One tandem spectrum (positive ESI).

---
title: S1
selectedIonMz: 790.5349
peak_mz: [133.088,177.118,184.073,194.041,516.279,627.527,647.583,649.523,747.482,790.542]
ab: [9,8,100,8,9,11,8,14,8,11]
Best ion formula, uncertain: C45H77NO8P+. Elutes at 7.9 min.

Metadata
Organism listed for the study: Pseudomonas aeruginosa group
MS platform: maXis
Study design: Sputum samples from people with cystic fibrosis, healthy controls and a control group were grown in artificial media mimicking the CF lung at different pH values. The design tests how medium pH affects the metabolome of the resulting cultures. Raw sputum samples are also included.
Material: sputum culture in artificial CF medium
Setting: pH 5
Study: WinCF pH Experiments
MassIVE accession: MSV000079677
